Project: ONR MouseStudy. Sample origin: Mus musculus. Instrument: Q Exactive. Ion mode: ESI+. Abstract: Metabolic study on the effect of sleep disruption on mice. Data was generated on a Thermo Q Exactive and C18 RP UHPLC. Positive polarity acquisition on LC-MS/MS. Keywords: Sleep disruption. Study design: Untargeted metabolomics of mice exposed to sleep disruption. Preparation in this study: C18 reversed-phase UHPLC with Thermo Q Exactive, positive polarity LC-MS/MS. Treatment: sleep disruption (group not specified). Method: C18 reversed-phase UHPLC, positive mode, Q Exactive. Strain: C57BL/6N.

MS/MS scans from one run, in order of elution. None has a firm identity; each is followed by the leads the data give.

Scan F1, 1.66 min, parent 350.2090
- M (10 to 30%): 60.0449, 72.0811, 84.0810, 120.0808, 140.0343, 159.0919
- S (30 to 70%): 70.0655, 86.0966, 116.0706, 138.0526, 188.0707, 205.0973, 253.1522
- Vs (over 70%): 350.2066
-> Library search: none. Formula candidates: C16H33NO5P+ (69% of fragment height). By mass alone: 159.0919 C10H11N2+, 140.0343 C6H6NO3+, 120.0808 C8H10N+, 116.0706 C5H10NO2+, 86.0966 C5H12N+, 84.0810 C5H10N+, 72.0811 C4H10N+, 70.0655 C4H8N+, 60.0449 C2H6NO+. Often a marker: 159.0919 (tryptophan immonium), 120.0808 (phenylalanine immonium), 86.0966 (leucine or isoleucine immonium); isomers are possible.

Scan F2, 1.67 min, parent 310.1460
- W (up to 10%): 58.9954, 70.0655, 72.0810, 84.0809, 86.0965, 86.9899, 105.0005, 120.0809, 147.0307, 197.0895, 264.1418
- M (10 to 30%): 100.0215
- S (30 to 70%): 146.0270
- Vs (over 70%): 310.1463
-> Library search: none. Formula candidates: C16H24NO3S+ (96% of fragment height). Top candidate: [M+H]+ of C16H23NO3S. Under C16H24NO3S+: main product ions: 146.0270 C5H8NO2S+, 105.0005 C3H5O2S+, 100.0215 C4H6NS+.

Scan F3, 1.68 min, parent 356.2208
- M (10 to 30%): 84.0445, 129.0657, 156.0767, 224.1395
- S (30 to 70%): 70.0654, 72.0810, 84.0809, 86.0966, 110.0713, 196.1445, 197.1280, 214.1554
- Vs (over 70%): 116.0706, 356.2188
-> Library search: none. Formula: undetermined. By mass alone: 129.0657 C5H9N2O2+, 116.0706 C5H10NO2+, 86.0966 C5H12N+, 84.0809 C5H10N+, 84.0445 C4H6NO+, 72.0810 C4H10N+, 70.0654 C4H8N+. Often a marker: 86.0966 (leucine or isoleucine immonium), 84.0809 (lysine or pipecolate immonium), 84.0445 (glutamate or glutamine fragment); isomers are possible.

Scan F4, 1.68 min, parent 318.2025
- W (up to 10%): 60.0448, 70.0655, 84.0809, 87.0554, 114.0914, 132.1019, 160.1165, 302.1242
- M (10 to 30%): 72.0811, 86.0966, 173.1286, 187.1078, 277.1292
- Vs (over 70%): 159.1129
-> [M+H]+ of C14H27N3O5; a weak lead is Ser-Val-Leu, CC(C)CC(NC(=O)C(NC(=O)C(N)CO)C(C)C)C(=O)O or something close to it. Estimated probability 0.51.
Peak assignments: m/z 60.0448 C2H6NO+; m/z 70.0655 C4H8N+; m/z 72.0811 C4H10N+; m/z 84.0809 C5H10N+; m/z 86.0966 C5H12N+; m/z 87.0554 C3H7N2O+; m/z 114.0914 C6H12NO+; m/z 132.1019 C6H14NO2+; m/z 159.1129 C7H15N2O2+; m/z 173.1286 C8H17N2O2+; m/z 187.1078 C8H15N2O3+
Candidates for C14H27N3O5 [M+H]+, with the chance of each: Ser-Val-Ile, CCC(C)C(NC(=O)C(NC(=O)C(N)CO)C(C)C)C(=O)O: 20%; Ser-Val-Leu, CC(C)CC(NC(=O)C(NC(=O)C(N)CO)C(C)C)C(=O)O: 15%; Ser-Leu-Val, CC(C)CC(NC(=O)C(N)CO)C(=O)NC(C(=O)O)C(C)C: 7%; not listed: 58%

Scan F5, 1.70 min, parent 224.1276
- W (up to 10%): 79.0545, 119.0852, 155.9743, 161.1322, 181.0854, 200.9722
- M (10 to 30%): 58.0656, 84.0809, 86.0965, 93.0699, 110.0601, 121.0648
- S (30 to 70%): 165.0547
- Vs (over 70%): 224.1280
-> Tentative composition C12H18NO3+. Estimated probability 0.90.
Peak assignments: m/z 58.0656 C3H8N+; m/z 79.0545 C6H7+; m/z 84.0809 C5H10N+; m/z 86.0965 C5H12N+; m/z 93.0699 C7H9+; m/z 110.0601 C6H8NO+; m/z 119.0852 C9H11+; m/z 121.0648 C8H9O+; m/z 165.0547 C9H9O3+ (C3H9N lost); m/z 181.0854 C10H13O3+ (C2H5N lost); m/z 224.1280 precursor

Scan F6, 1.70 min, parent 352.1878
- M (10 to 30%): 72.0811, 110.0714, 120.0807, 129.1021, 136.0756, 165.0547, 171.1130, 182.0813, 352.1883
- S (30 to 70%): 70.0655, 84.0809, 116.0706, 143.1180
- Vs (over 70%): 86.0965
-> [M+H]+ of C17H25N3O5; a weak lead is Gly-Ile-Tyr, CCC(C)C(NC(=O)CN)C(=O)NC(Cc1ccc(O)cc1)C(=O)O or something close to it. Estimated probability 0.51.
Peak assignments: m/z 70.0655 C4H8N+; m/z 72.0811 C4H10N+; m/z 84.0809 C5H10N+; m/z 86.0965 C5H12N+; m/z 110.0714 C5H8N3+; m/z 116.0706 C5H10NO2+; m/z 120.0807 C8H10N+; m/z 129.1021 C6H13N2O+; m/z 136.0756 C8H10NO+; m/z 143.1180 C7H15N2O+; m/z 165.0547 C9H9O3+; m/z 171.1130 C8H15N2O2+; m/z 182.0813 C9H12NO3+; m/z 352.1883 precursor
Candidates for C17H25N3O5 [M+H]+, with the chance of each: Gly-Leu-Tyr, CC(C)CC(NC(=O)CN)C(=O)NC(Cc1ccc(O)cc1)C(=O)O: 7%; Gly-Ile-Tyr, CCC(C)C(NC(=O)CN)C(=O)NC(Cc1ccc(O)cc1)C(=O)O: 6%; Ile-Gly-Tyr, CCC(C)C(N)C(=O)NCC(=O)NC(Cc1ccc(O)cc1)C(=O)O: 6%; Leu-Gly-Tyr, CC(C)CC(N)C(=O)NCC(=O)NC(Cc1ccc(O)cc1)C(=O)O: 5%; not listed: 76%

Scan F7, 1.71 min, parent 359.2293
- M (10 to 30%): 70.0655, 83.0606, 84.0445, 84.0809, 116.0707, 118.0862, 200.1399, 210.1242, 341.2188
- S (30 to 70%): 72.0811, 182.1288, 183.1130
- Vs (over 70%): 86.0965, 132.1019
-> [M+H]+ of C16H30N4O5; a weak lead is Gln-Val-Leu, CC(C)CC(NC(=O)C(NC(=O)C(N)CCC(N)=O)C(C)C)C(=O)O or something close to it. Estimated probability 0.52.
Peak assignments: m/z 70.0655 C4H8N+; m/z 72.0811 C4H10N+; m/z 83.0606 C4H7N2+; m/z 84.0445 C4H6NO+; m/z 84.0809 C5H10N+; m/z 86.0965 C5H12N+; m/z 116.0707 C5H10NO2+; m/z 118.0862 C5H12NO2+; m/z 132.1019 C6H14NO2+; m/z 182.1288 C9H16N3O+; m/z 183.1130 C9H15N2O2+; m/z 200.1399 C9H18N3O2+; m/z 210.1242 C10H16N3O2+; m/z 341.2188 C16H29N4O4+ (H2O lost)
Candidates for C16H30N4O5 [M+H]+, with the chance of each: Gln-Val-Leu, CC(C)CC(NC(=O)C(NC(=O)C(N)CCC(N)=O)C(C)C)C(=O)O: 33%; Gln-Val-Ile, CCC(C)C(NC(=O)C(NC(=O)C(N)CCC(N)=O)C(C)C)C(=O)O: 12%; not listed: 55%

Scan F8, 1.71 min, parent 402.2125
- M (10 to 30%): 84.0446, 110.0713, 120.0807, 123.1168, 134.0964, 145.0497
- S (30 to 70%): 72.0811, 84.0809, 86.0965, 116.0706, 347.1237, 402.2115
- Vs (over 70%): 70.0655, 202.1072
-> Likely formula C19H31NO8 ([M+H]+, ion C19H32NO8+). A better scan would help confirm this. Estimated probability 0.91.
Peak assignments: m/z 70.0655 C4H8N+; m/z 72.0811 C4H10N+; m/z 84.0446 C4H6NO+; m/z 84.0809 C5H10N+; m/z 86.0965 C5H12N+; m/z 116.0706 C5H10NO2+; m/z 120.0807 C8H10N+; m/z 123.1168 C9H15+; m/z 134.0964 C9H12N+; m/z 145.0497 C6H9O4+; m/z 202.1072 C9H16NO4+; m/z 402.2115 precursor
Candidates for C19H31NO8 [M+H]+, with the chance of each: CC1(C)CC(OC(=O)CCC(=O)O)CC(C)(C)N1CCOC(=O)CCC(=O)O (in silico): 20%; not listed: 80%

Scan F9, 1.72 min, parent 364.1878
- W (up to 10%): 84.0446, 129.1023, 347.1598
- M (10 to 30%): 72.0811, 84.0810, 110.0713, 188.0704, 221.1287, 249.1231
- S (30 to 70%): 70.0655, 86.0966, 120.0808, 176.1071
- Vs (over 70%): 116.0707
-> Tentative composition C18H26N3O5+. Estimated probability 0.69.
Peak assignments: m/z 70.0655 C4H8N+; m/z 72.0811 C4H10N+; m/z 84.0446 C4H6NO+; m/z 84.0810 C5H10N+; m/z 86.0966 C5H12N+; m/z 110.0713 C5H8N3+; m/z 116.0707 C5H10NO2+; m/z 120.0808 C8H10N+; m/z 129.1023 C6H13N2O+; m/z 176.1071 C11H14NO+; m/z 188.0704 C11H10NO2+; m/z 221.1287 C12H17N2O2+; m/z 249.1231 C13H17N2O3+; m/z 347.1598 C18H23N2O5+ (NH3 lost)

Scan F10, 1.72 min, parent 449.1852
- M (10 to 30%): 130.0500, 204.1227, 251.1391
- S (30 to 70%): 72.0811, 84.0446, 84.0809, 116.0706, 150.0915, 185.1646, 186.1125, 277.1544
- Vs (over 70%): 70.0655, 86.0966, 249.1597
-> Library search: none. Formula candidates: C21H29N4O5S+ (96% of fragment height). By mass alone: 150.0915 C9H12NO+, 130.0500 C5H8NO3+, 116.0706 C5H10NO2+, 86.0966 C5H12N+, 84.0809 C5H10N+, 84.0446 C4H6NO+, 72.0811 C4H10N+, 70.0655 C4H8N+. Often a marker: 86.0966 (leucine or isoleucine immonium), 84.0809 (lysine or pipecolate immonium), 84.0446 (glutamate or glutamine fragment); isomers are possible.

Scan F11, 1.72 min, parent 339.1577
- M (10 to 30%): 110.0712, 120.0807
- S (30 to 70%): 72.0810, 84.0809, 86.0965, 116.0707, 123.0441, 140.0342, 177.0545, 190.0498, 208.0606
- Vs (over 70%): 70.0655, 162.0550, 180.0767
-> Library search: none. Formula: undetermined. By mass alone: 123.0441 C7H7O2+, 120.0807 C8H10N+, 116.0707 C5H10NO2+, 86.0965 C5H12N+, 84.0809 C5H10N+, 72.0810 C4H10N+, 70.0655 C4H8N+. Often a marker: 120.0807 (phenylalanine immonium), 86.0965 (leucine or isoleucine immonium), 84.0809 (lysine or pipecolate immonium); isomers are possible.

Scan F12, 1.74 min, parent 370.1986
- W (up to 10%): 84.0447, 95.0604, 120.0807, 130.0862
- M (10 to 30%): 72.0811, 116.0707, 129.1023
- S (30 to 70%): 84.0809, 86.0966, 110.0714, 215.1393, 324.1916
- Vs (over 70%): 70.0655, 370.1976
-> Likely formula C17H27N3O6 ([M+H]+, ion C17H28N3O6+). A better scan would help confirm this. Estimated probability 0.80.
Peak assignments: m/z 70.0655 C4H8N+; m/z 72.0811 C4H10N+; m/z 84.0447 C4H6NO+; m/z 84.0809 C5H10N+; m/z 86.0966 C5H12N+; m/z 95.0604 C5H7N2+; m/z 110.0714 C5H8N3+; m/z 116.0707 C5H10NO2+; m/z 120.0807 C8H10N+; m/z 129.1023 C6H13N2O+; m/z 130.0862 C6H12NO2+; m/z 215.1393 C10H19N2O3+; m/z 324.1916 C16H26N3O4+ (CH2O2 lost); m/z 370.1976 precursor
Candidates for C17H27N3O6 [M+H]+, with the chance of each: O=C(O)CCCCCCCCC(O)C(=O)NC(Cc1cnc[nH]1)C(=O)O (in silico): 6%; O=C(O)CCCCCCCC(O)CC(=O)NC(Cc1cnc[nH]1)C(=O)O (in silico): 4%; not listed: 90%

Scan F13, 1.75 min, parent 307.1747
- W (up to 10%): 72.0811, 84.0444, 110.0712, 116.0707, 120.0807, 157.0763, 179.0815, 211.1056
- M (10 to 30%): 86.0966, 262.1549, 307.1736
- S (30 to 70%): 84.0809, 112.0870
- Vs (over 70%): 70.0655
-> Tentative composition C15H23N4O3+. Estimated probability 0.53.
Peak assignments: m/z 70.0655 C4H8N+; m/z 72.0811 C4H10N+; m/z 84.0444 C4H6NO+; m/z 84.0809 C5H10N+; m/z 86.0966 C5H12N+; m/z 110.0712 C5H8N3+; m/z 112.0870 C5H10N3+; m/z 116.0707 C5H10NO2+; m/z 120.0807 C8H10N+; m/z 157.0763 C10H9N2+; m/z 179.0815 C9H11N2O2+; m/z 262.1549 C14H20N3O2+ (CH3NO lost); m/z 307.1736 precursor

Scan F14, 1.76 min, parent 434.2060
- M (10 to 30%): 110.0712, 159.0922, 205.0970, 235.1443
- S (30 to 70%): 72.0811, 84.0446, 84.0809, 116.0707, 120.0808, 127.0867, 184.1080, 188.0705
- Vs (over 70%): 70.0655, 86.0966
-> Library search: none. Formula candidates: C25H28N3O4+ (100% of fragment height). By mass alone: 127.0867 C6H11N2O+, 120.0808 C8H10N+, 116.0707 C5H10NO2+, 86.0966 C5H12N+, 84.0809 C5H10N+, 84.0446 C4H6NO+, 72.0811 C4H10N+, 70.0655 C4H8N+. Often a marker: 120.0808 (phenylalanine immonium), 86.0966 (leucine or isoleucine immonium), 84.0809 (lysine or pipecolate immonium); isomers are possible.

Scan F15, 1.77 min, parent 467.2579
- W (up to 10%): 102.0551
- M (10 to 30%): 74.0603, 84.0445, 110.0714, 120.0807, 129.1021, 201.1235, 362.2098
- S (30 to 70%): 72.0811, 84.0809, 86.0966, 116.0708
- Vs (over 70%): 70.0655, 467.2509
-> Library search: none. Formula candidates: C24H39N2O5S+ (91% of fragment height). By mass alone: 120.0807 C8H10N+, 116.0708 C5H10NO2+, 102.0551 C4H8NO2+, 86.0966 C5H12N+, 84.0809 C5H10N+, 84.0445 C4H6NO+, 74.0603 C3H8NO+, 72.0811 C4H10N+, 70.0655 C4H8N+. Often a marker: 120.0807 (phenylalanine immonium), 86.0966 (leucine or isoleucine immonium), 84.0809 (lysine or pipecolate immonium); isomers are possible.

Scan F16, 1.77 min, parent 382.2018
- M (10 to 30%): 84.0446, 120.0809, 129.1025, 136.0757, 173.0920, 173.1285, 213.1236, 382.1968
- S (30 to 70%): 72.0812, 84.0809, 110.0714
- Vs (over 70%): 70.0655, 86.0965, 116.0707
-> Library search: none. Formula: undetermined. By mass alone: 173.0920 C7H13N2O3+, 136.0757 C8H10NO+, 129.1025 C6H13N2O+, 120.0809 C8H10N+, 116.0707 C5H10NO2+, 86.0965 C5H12N+, 84.0809 C5H10N+, 84.0446 C4H6NO+, 72.0812 C4H10N+, 70.0655 C4H8N+. Often a marker: 136.0757 (tyrosine immonium), 120.0809 (phenylalanine immonium), 86.0965 (leucine or isoleucine immonium); isomers are possible.

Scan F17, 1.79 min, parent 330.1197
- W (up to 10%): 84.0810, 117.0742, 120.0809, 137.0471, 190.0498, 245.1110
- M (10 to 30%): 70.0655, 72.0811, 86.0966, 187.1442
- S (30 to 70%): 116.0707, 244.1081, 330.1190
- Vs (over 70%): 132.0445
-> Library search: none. Formula: undetermined. By mass alone: 120.0809 C8H10N+, 116.0707 C5H10NO2+, 86.0966 C5H12N+, 84.0810 C5H10N+, 72.0811 C4H10N+, 70.0655 C4H8N+. Often a marker: 86.0966 (leucine or isoleucine immonium), 70.0655 (proline immonium); isomers are possible.

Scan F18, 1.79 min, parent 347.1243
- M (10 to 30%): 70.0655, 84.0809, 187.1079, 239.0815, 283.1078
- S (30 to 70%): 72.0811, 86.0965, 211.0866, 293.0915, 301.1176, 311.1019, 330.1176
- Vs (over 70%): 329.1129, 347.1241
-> Tentative composition C17H19N2O6+. Estimated probability 0.69.
Peak assignments: m/z 70.0655 C4H8N+; m/z 72.0811 C4H10N+; m/z 84.0809 C5H10N+; m/z 86.0965 C5H12N+; m/z 211.0866 C13H11N2O+; m/z 239.0815 C14H11N2O2+; m/z 283.1078 C16H15N2O3+ (CH2O2 + H2O lost); m/z 293.0915 C17H13N2O3+ (3 H2O lost); m/z 301.1176 C16H17N2O4+ (CH2O2 lost); m/z 311.1019 C17H15N2O4+ (2 H2O lost); m/z 329.1129 C17H17N2O5+ (H2O lost); m/z 347.1241 precursor
Candidates for C17H18N2O6 [M+H]+, with the chance of each: O=C(O)c1cc2c([nH]c3ccccc32)c(C(O)CC(O)C(O)CO)n1 (in silico): 11%; not listed: 89%

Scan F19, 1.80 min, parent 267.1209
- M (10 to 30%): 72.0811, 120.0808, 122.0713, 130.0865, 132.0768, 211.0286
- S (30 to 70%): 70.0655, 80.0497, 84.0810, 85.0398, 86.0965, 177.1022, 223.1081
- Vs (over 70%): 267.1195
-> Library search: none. Formula: undetermined. By mass alone: 130.0865 C6H12NO2+, 120.0808 C8H10N+, 86.0965 C5H12N+, 85.0398 C3H5N2O+, 84.0810 C5H10N+, 80.0497 C5H6N+, 72.0811 C4H10N+, 70.0655 C4H8N+. Often a marker: 120.0808 (phenylalanine immonium), 86.0965 (leucine or isoleucine immonium), 84.0810 (lysine or pipecolate immonium); isomers are possible.

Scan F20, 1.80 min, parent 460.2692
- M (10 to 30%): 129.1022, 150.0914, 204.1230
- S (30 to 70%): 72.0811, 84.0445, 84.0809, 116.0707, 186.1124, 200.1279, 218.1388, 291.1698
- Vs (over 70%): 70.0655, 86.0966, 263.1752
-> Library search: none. Formula: undetermined. By mass alone: 150.0914 C9H12NO+, 116.0707 C5H10NO2+, 86.0966 C5H12N+, 84.0809 C5H10N+, 84.0445 C4H6NO+, 72.0811 C4H10N+, 70.0655 C4H8N+. Often a marker: 86.0966 (leucine or isoleucine immonium), 84.0809 (lysine or pipecolate immonium), 84.0445 (glutamate or glutamine fragment); isomers are possible.

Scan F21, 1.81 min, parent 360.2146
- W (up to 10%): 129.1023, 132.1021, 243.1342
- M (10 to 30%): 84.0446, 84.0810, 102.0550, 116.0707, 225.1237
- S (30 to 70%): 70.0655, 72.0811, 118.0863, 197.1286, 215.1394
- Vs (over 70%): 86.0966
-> [M+H]+ of C16H29N3O6; a weak lead is Glu-Ile-Val, CCC(C)C(NC(=O)C(N)CCC(=O)O)C(=O)NC(C(=O)O)C(C)C or something close to it. Estimated probability 0.51.
Peak assignments: m/z 70.0655 C4H8N+; m/z 72.0811 C4H10N+; m/z 84.0446 C4H6NO+; m/z 84.0810 C5H10N+; m/z 86.0966 C5H12N+; m/z 102.0550 C4H8NO2+; m/z 116.0707 C5H10NO2+; m/z 118.0863 C5H12NO2+; m/z 129.1023 C6H13N2O+; m/z 132.1021 C6H14NO2+; m/z 197.1286 C10H17N2O2+; m/z 215.1394 C10H19N2O3+; m/z 225.1237 C11H17N2O3+; m/z 243.1342 C11H19N2O4+
Candidates for C16H29N3O6 [M+H]+, with the chance of each: Glu-Ile-Val, CCC(C)C(NC(=O)C(N)CCC(=O)O)C(=O)NC(C(=O)O)C(C)C: 34%; Glu-Leu-Val, CC(C)CC(NC(=O)C(N)CCC(=O)O)C(=O)NC(C(=O)O)C(C)C: 9%; not listed: 57%

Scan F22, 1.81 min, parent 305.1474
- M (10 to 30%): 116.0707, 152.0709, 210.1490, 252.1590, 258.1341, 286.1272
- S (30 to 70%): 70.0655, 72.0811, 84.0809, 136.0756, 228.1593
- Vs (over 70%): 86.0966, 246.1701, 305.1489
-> Tentative composition C14H22N2NaO4+. Another ion of the same compound would help confirm this. Estimated probability 0.53.
Peak assignments: m/z 70.0655 C4H8N+; m/z 72.0811 C4H10N+; m/z 84.0809 C5H10N+; m/z 86.0966 C5H12N+; m/z 116.0707 C5H10NO2+; m/z 136.0756 C8H10NO+; m/z 152.0709 C8H10NO2+; m/z 210.1490 C12H20NO2+ (C2H2NNaO2 lost); m/z 228.1593 C12H22NO3+ (C2NNaO lost); m/z 252.1590 C14H22NO3+ (NNaO lost); m/z 258.1341 C13H19N2NaO2+•; m/z 305.1489 precursor

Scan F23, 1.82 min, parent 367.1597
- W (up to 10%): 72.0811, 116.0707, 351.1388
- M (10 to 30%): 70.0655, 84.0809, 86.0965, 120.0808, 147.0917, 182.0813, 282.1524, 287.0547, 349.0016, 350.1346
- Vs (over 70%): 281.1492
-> Tentative composition C16H23N4O6+. A better scan would help confirm this. Estimated probability 0.75.
Peak assignments: m/z 70.0655 C4H8N+; m/z 72.0811 C4H10N+; m/z 84.0809 C5H10N+; m/z 86.0965 C5H12N+; m/z 116.0707 C5H10NO2+; m/z 120.0808 C8H10N+; m/z 147.0917 C9H11N2+; m/z 182.0813 C9H12NO3+; m/z 281.1492 C14H21N2O4+ (C2H2N2O2 lost); m/z 350.1346 C16H20N3O6+ (NH3 lost)

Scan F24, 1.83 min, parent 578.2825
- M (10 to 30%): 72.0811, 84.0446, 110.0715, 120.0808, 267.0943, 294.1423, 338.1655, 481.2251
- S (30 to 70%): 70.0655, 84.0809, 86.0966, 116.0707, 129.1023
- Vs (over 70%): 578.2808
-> Likely formula C25H41N5O9 ([M+Na]+, ion C25H41N5NaO9+). Estimated probability 0.88.
Peak assignments: m/z 70.0655 C4H8N+; m/z 72.0811 C4H10N+; m/z 84.0446 C4H6NO+; m/z 84.0809 C5H10N+; m/z 86.0966 C5H12N+; m/z 110.0715 C5H8N3+; m/z 116.0707 C5H10NO2+; m/z 120.0808 C8H10N+; m/z 129.1023 C6H13N2O+; m/z 481.2251 C20H34N4NaO8+ (C5H7NO lost); m/z 578.2808 precursor

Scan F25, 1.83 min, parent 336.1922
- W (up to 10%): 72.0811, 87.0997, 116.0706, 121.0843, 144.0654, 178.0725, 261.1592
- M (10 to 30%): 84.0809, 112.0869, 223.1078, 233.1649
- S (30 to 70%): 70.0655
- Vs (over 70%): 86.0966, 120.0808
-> [M+H]+ of C17H25N3O4; a weak lead is Leu-Phe-Gly, CC(C)CC(N)C(=O)NC(Cc1ccccc1)C(=O)NCC(=O)O or something close to it. Estimated probability 0.52.
Peak assignments: m/z 70.0655 C4H8N+; m/z 72.0811 C4H10N+; m/z 84.0809 C5H10N+; m/z 86.0966 C5H12N+; m/z 112.0869 C5H10N3+; m/z 116.0706 C5H10NO2+; m/z 120.0808 C8H10N+; m/z 144.0654 C6H10NO3+; m/z 223.1078 C11H15N2O3+; m/z 233.1649 C14H21N2O+; m/z 261.1592 C15H21N2O2+ (C2H5NO2 lost)
Candidates for C17H25N3O4 [M+H]+, with the chance of each: Leu-Phe-Gly, CC(C)CC(N)C(=O)NC(Cc1ccccc1)C(=O)NCC(=O)O: 38%; Ile-Phe-Gly, CCC(C)C(N)C(=O)NC(Cc1ccccc1)C(=O)NCC(=O)O: 7%; not listed: 55%

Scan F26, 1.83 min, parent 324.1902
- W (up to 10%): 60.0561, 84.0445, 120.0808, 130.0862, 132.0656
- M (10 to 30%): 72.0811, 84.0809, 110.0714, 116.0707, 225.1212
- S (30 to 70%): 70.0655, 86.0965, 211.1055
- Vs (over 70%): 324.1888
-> Likely formula C14H27N3O4 ([M+Na]+, ion C14H27N3NaO4+). Estimated probability 0.77.
Peak assignments: m/z 70.0655 C4H8N+; m/z 72.0811 C4H10N+; m/z 84.0445 C4H6NO+; m/z 84.0809 C5H10N+; m/z 86.0965 C5H12N+; m/z 110.0714 C5H8N3+; m/z 116.0707 C5H10NO2+; m/z 120.0808 C8H10N+; m/z 130.0862 C6H12NO2+; m/z 132.0656 C5H10NO3+; m/z 211.1055 C8H16N2NaO3+; m/z 225.1212 C9H18N2NaO3+ (C5H9NO lost); m/z 324.1888 precursor

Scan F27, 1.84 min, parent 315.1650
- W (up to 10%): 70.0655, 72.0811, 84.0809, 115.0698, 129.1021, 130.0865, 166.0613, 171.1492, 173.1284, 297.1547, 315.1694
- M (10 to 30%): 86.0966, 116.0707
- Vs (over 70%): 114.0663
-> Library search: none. Formula candidates: C13H23N4O5+ (93% of fragment height). Top candidate: [M+H]+ of C13H22N4O5. Under C13H23N4O5+: assigned ions: 173.1284 C8H17N2O2+, 114.0663 C4H8N3O+, 86.0966 C5H12N+, 84.0809 C5H10N+, 72.0811 C4H10N+, 70.0655 C4H8N+.

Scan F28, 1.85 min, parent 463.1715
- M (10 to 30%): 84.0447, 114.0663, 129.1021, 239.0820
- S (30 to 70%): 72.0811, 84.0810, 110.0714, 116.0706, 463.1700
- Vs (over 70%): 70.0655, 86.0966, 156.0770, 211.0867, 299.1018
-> Likely metal adduct ion. Estimated probability 0.65.

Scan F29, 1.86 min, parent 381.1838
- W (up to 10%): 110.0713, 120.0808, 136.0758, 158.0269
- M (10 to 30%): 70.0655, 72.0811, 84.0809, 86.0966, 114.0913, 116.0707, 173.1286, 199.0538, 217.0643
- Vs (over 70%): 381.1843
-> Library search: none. Formula candidates: C19H29N2O4S+ (92% of fragment height). By mass alone: 136.0758 C8H10NO+, 120.0808 C8H10N+, 116.0707 C5H10NO2+, 86.0966 C5H12N+, 84.0809 C5H10N+, 72.0811 C4H10N+, 70.0655 C4H8N+. Often a marker: 136.0758 (tyrosine immonium), 120.0808 (phenylalanine immonium), 86.0966 (leucine or isoleucine immonium); isomers are possible.
